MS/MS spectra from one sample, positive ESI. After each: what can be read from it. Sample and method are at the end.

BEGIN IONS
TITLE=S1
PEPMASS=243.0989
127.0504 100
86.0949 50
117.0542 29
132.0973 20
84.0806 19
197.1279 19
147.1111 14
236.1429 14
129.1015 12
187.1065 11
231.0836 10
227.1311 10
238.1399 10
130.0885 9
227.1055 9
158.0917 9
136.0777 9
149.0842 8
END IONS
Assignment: Best ion formula, uncertain: C10H15N2O5+. (p = 0.68). tR 1.6 min.
Structure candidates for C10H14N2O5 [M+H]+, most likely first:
  26% Thymidine, Cc1cn(C2CC(O)C(CO)O2)c(=O)[nH]c1=O
  74% other
Assigned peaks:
  84.0806: C5H10N+
  117.0542: C5H9O3+
  127.0504: C5H7N2O2+
  129.1015: C6H13N2O+

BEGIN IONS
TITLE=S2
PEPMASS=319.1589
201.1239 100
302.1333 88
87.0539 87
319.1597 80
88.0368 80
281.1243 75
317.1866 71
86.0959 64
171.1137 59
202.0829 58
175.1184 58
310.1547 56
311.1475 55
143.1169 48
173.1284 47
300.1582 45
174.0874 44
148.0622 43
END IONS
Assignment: Neutral losses: NH3 to 302.1333. Small ions: 86.0959 C5H12N+. Possible markers: 86.0959 (leucine or isoleucine immonium). No formula scored well. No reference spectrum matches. tR 1.6 min.

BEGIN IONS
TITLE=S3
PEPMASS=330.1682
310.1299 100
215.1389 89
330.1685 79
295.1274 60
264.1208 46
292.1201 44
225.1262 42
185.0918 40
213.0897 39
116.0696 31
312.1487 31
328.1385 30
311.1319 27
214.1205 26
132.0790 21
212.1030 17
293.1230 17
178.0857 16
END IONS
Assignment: Likely formula C14H23N3O6 ([M+H]+, ion C14H24N3O6+). This scan alone may not settle the call. (p = 0.72). tR 1.6 min.
Structure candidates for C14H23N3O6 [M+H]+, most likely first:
  15% Asp-Pro-Val, CC(C)C(NC(=O)C1CCCN1C(=O)C(N)CC(=O)O)C(=O)O
  85% other
Assigned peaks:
  178.0857: C10H12NO2+
  185.0918: C8H13N2O3+
  212.1030: C9H14N3O3+
  213.0897: C12H11N3O+•
  215.1389: C10H19N2O3+
  264.1208: C9H18N3O6+
  295.1274: C14H19N2O5+
  330.1685: C14H24N3O6+ precursor

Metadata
Sample origin: Mus musculus
Acquired on: maXis
Preparation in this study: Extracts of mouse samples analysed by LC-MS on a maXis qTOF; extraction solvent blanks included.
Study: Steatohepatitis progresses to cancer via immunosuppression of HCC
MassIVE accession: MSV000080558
